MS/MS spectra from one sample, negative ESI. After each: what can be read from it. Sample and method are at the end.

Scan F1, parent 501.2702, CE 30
{"mz": [59.0138,322.6530,89.0240,135.0693], "intensity": [1.00,0.32,0.27,0.26], "annotation": ["C2H3O2-","","C3H5O3-",""]}
Tentative composition C25H41O10-. This ion alone may not settle the call. Confidence 0.59. The spectrum may be mixed. Eluted at 12.1 min.

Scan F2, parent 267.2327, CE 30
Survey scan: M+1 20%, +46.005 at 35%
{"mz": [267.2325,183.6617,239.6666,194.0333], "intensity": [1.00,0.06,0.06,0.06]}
Tentative composition C17H31O2-. A better scan would help confirm this. Eluted at 12.2 min.

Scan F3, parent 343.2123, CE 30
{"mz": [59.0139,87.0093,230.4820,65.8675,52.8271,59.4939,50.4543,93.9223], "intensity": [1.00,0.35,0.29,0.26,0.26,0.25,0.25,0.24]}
Composition C18H31O6-; not identified further. Much of the strong signal is not assigned to this ion. The spectrum may be mixed. Eluted at 12.2 min.

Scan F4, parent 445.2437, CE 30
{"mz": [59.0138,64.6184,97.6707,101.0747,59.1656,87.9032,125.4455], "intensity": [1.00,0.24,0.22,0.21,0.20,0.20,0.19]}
Tentative composition C22H37O9-. A better scan would help confirm this. Much of the strong signal is not assigned to this ion. The spectrum may be mixed. Eluted at 12.2 min.

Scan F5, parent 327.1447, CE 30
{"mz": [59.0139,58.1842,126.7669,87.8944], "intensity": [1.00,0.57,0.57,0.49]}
Tentative composition C16H23O7-. A better scan would help confirm this. The spectrum may be mixed. Eluted at 12.2 min.

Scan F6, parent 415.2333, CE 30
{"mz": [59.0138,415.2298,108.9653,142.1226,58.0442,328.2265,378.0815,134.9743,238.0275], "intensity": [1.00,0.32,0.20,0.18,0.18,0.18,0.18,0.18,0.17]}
Composition C21H35O8-; not identified further. A better scan would help confirm this. The spectrum may be mixed. Eluted at 12.2 min.

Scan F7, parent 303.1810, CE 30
{"mz": [59.0137,87.0090,95.0161,259.2470], "intensity": [1.00,0.28,0.16,0.16], "annotation": ["C2H3O2-","C3H3O3-","",""]}
Tentative composition C15H27O6-. Confidence 0.69. The spectrum may be mixed. Eluted at 12.2 min.

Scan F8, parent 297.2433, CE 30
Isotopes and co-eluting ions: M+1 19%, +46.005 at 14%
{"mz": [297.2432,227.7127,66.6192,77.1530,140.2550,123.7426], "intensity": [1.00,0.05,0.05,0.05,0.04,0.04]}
Tentative composition C18H33O3-. A better scan would help confirm this. Eluted at 12.2 min.

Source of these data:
Species: Caenorhabditis elegans
Acquired on: Thermo Orbitrap ID-X Tribrid
This injection: genotype: osm-8(dr170) mutant; method: negative mode lipidomics, C18; medium: NGM plates with OP50, 51 mM NaCl; time: day 1 adult; material: whole worms (day 1 adults); sample source: C.Elegans tissue
Project: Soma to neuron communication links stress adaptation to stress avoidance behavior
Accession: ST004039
